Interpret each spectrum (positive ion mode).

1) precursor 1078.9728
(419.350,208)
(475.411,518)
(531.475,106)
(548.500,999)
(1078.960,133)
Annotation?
Best ion formula, uncertain: C70H128NO6+. Another ion of the same compound would help confirm this. Much of the strong signal is not assigned to this ion. RT = 496 s

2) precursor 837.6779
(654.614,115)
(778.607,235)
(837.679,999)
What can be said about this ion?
Likely the lipid SM 42:1;O2 (C47H95N2O6P, [M+Na]+). RT = 497 s.
Peaks: 837.679 = C47H95N2NaO6P+ (precursor); 778.607 = C44H86NNaO6P+ loss of C3H9N

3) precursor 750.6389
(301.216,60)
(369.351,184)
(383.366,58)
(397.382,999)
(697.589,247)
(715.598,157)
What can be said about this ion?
Ranked ion formulas (unconfirmed): C49H84NO4+, score 0.25. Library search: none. RT = 503 s

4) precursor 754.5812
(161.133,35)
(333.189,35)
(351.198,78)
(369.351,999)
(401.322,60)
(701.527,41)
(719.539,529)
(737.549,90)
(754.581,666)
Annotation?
Ranked ion formulas (unconfirmed): C43H80NO9+, score 0.33. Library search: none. RT = 504 s

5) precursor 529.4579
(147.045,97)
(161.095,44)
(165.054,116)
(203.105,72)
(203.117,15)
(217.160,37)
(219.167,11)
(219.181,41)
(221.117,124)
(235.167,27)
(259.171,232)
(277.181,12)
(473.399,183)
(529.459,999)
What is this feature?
Tentatively CCCCCCCCCCCCCCCCCCOC(=O)C=Cc1cc(C(C)(C)C)c(O)c(C(C)(C)C)c1 or a related isomer (C35H60O3, [M+H]+). RT = 506 s.
Peaks: 529.459 = C35H61O3+ (precursor); 473.399 = C31H53O3+ loss of C4H8; 277.181 = C17H25O3+; 259.171 = C17H23O2+; 235.167 = C15H23O2+; 221.117 = C13H17O3+; 217.160 = C15H21O+; 203.105 = C13H15O2+; 165.054 = C9H9O3+; 161.095 = C11H13O+; 147.045 = C9H7O2+
Structure candidates for C35H60O3 [M+H]+, most likely first: 0.66 CCCCCCCCCCCCCCCCCCOC(=O)C=Cc1cc(C(C)(C)C)c(O)c(C(C)(C)C)c1; 0.34 none of these

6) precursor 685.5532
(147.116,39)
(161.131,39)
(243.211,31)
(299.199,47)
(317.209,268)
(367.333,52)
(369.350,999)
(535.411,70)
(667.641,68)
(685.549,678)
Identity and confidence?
Best ion formula, uncertain: C47H73O3+. RT = 507 s.
Peaks: 685.549 = C47H73O3+ (precursor); 535.411 = C36H55O3+; 369.350 = C27H45+; 367.333 = C27H43+; 317.209 = C20H29O3+; 299.199 = C20H27O2+
Structure candidates, most likely first: 0.12 CCCCCC(O)C=CC1C(=O)C=CC1CC=CCCCC(=O)OC1CCC2(C)C(=CCC3C2CCC2(C)C(C(C)CCCC(C)C)CCC32)C1 as [M+H-H2O]+; 0.05 CCCCCC=CC=C1C(=O)C=CC1CC=CCCCC(=O)OC1CCC2(C)C(=CCC3C2CCC2(C)C(C(C)CCCC(C)C)CCC32)C1 as [M+H]+ (in silico); 0.05 CCCCCC(O)C=CC1C(O)CC(=O)C1CC=CCCCC(=O)OC1CCC2(C)C(=CCC3C2CCC2(C)C(C(C)CCCC(C)C)CCC32)C1 as [M+H-2H2O]+; 0.78 none of these

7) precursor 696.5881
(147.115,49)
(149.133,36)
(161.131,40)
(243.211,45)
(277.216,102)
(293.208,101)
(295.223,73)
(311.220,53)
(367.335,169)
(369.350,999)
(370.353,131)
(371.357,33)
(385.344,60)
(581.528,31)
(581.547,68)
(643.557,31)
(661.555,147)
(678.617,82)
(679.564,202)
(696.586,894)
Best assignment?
C45H78NO4+; most likely C45H74O4 as [M+NH4]+. No structure assigned. Class: Steroids and steroid derivatives. RT = 507 s.
Peaks: 696.586 = C45H78NO4+ (precursor); 679.564 = C45H75O4+ loss of NH3; 661.555 = C45H73O3+ loss of H2O + NH3; 581.547 = C37H73O4+; 385.344 = C27H45O+; 369.350 = C27H45+; 367.335 = C27H43+; 311.220 = C18H31O4+; 277.216 = C18H29O2+; 243.211 = C18H27+; 161.131 = C12H17+

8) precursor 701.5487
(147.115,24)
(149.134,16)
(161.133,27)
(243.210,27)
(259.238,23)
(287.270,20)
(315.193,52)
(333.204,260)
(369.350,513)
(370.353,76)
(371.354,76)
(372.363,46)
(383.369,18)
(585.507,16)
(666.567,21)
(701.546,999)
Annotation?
Likely the lipid CE 18:3;O2 (C45H74O4, [M+Na]+). Another ion of the same compound would help confirm this. RT = 507 s.
Peaks: 701.546 = C45H74NaO4+ (precursor); 161.133 = C12H17+

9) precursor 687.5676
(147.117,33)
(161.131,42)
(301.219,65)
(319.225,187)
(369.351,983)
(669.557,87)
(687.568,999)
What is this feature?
Ranked ion formulas (unconfirmed): C47H75O3+, score 0.86; C45H76NaO3+, score 0.12. The first would be C47H74O3 as [M+H]+. Assuming C47H75O3+: assigned ions: 669.557 C47H73O2+, 369.351 C27H45+, 319.225 C20H31O3+, 301.219 C20H29O2+, 161.131 C12H17+. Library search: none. RT = 510 s

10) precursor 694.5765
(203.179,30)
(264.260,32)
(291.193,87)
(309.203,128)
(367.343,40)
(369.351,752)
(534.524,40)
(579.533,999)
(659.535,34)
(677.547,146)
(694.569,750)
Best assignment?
Ranked ion formulas (unconfirmed): C37H81N3O6P+, score 0.24. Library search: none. RT = 510 s

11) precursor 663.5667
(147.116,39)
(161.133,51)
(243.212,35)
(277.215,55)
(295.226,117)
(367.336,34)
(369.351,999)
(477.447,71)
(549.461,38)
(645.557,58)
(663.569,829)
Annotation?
C45H75O3+; most likely C45H74O3 as [M+H]+. No structure assigned. Class: Steroids and steroid derivatives. RT = 512 s.
Peaks: 663.569 = C45H75O3+ (precursor); 645.557 = C45H73O2+ loss of H2O; 477.447 = C35H57+; 369.351 = C27H45+; 295.226 = C18H31O3+; 277.215 = C18H29O2+; 161.133 = C12H17+
Structure candidates for C45H74O3 [M+H]+, most likely first: 0.14 CCCCCc1oc(CCCCCCC(=O)OC2CCC3(C)C(=CCC4C3CCC3(C)C(C(C)CCCC(C)C)CCC43)C2)c(C)c1C; 0.86 none of these

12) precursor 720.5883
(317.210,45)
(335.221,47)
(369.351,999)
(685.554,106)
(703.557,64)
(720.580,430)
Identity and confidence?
Tentatively CCCCCC(O)C=CC1C(=O)C=CC1CC=CCCCC(=O)OC1CCC2(C)C(=CCC3C2CCC2(C)C(C(C)CCCC(C)C)CCC32)C1 (C47H74O4, [M+NH4]+). Class: Steroids and steroid derivatives. RT = 513 s.
Peaks: 685.554 = C47H73O3+ loss of H2O + NH3; 369.351 = C27H45+; 335.221 = C20H31O4+; 317.210 = C20H29O3+
Structure candidates for C47H74O4 [M+NH4]+, most likely first: 0.61 CCCCCC(O)C=CC1C(=O)C=CC1CC=CCCCC(=O)OC1CCC2(C)C(=CCC3C2CCC2(C)C(C(C)CCCC(C)C)CCC32)C1; 0.39 none of these

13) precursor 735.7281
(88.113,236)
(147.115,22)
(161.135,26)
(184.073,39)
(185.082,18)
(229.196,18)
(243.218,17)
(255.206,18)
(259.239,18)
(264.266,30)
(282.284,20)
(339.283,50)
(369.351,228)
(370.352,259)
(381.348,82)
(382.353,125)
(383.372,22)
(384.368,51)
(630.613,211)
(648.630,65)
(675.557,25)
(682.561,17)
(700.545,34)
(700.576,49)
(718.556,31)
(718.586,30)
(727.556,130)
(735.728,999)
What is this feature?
Low-mass fragments fit 88.113 C5H14N+. Ranked ion formulas (unconfirmed): C47H95N2O3+, score 0.10. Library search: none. RT = 513 s

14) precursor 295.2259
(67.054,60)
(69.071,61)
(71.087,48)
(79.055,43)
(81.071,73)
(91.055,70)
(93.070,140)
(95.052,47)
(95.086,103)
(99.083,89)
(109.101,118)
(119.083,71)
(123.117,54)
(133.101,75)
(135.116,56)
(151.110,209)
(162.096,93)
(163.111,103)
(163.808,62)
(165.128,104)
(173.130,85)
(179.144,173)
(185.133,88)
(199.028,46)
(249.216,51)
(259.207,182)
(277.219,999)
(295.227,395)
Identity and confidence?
Ion formula C18H31O3+; adduct and structure open. RT = 514 s

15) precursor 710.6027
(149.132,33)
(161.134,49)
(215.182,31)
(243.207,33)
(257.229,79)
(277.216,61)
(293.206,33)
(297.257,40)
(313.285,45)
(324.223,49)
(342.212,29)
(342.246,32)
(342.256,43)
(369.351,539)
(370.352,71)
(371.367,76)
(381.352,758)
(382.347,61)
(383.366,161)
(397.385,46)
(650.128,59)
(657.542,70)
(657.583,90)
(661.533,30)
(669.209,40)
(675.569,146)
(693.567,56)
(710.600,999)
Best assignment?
Losses from the precursor: H2O + NH3 to 675.569. Low-mass fragments fit 161.134 C12H17+. No confident formula. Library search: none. RT = 515 s

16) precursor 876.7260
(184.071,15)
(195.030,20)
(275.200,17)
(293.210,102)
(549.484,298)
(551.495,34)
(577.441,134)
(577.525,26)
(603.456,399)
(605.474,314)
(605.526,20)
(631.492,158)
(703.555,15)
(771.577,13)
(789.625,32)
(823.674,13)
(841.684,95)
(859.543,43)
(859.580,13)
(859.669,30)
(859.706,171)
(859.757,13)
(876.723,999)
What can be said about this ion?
Best ion formula, uncertain: C53H98NO8+. RT = 516 s.
Peaks: 876.723 = C53H98NO8+ (precursor); 859.706 = C53H95O8+ loss of NH3; 841.684 = C53H93O7+ loss of H2O + NH3; 789.625 = C48H85O8+ loss of C5H13N; 631.492 = C39H67O6+; 605.474 = C37H65O6+; 603.456 = C37H63O6+; 549.484 = C35H65O4+; 293.210 = C18H29O3+; 275.200 = C18H27O2+; 195.030 = C9H7O5+

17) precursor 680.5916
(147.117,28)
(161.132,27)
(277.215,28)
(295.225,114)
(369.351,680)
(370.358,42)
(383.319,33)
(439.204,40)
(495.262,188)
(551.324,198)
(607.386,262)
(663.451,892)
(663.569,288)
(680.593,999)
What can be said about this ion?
Ion formula C45H78NO3+; adduct and structure open. RT = 517 s

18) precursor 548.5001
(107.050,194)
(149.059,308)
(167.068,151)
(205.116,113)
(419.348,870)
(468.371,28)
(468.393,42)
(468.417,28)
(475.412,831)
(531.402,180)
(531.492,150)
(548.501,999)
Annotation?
Likely Irganox 1076, CCCCCCCCCCCCCCCCCCOC(=O)CCc1cc(C(C)(C)C)c(O)c(C(C)(C)C)c1 or a close isomer (C35H62O3, [M+NH4]+). Class: Fatty Acyls. RT = 520 s.
Peaks: 548.501 = C35H66NO3+ (precursor); 475.412 = C31H55O3+ loss of C4H11N; 419.348 = C27H47O3+; 149.059 = C9H9O2+; 107.050 = C7H7O+
Structure candidates for C35H62O3 [M+NH4]+, most likely first: 0.38 Irganox 1076, CCCCCCCCCCCCCCCCCCOC(=O)CCc1cc(C(C)(C)C)c(O)c(C(C)(C)C)c1; 0.03 octadecyl 3-(2,3-ditert-butyl-4-hydroxyphenyl)propanoate, CCCCCCCCCCCCCCCCCCOC(=O)CCc1ccc(O)c(C(C)(C)C)c1C(C)(C)C; 0.59 none of these

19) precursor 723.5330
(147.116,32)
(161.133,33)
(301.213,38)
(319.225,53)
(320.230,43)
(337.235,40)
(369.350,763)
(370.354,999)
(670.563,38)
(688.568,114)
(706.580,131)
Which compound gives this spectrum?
C47H72NaO4+; most likely C47H72O4 as [M+Na]+. No structure assigned. Another ion of the same compound would help confirm this. RT = 520 s

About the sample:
Sample origin: Rattus norvegicus
Study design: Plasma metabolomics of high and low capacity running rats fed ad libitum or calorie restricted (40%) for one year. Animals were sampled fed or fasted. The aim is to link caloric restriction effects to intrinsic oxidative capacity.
Treatment: caloric restriction 40%
Genotype: low capacity runner
Time: 52 weeks of diet
Feeding state: Fast
Material: plasma
Method: reversed phase LC-QTOF
Data set: Metabolomics Workbench ST000758 - GNPS - Effects of caloric restriction in HCR/LCR rats
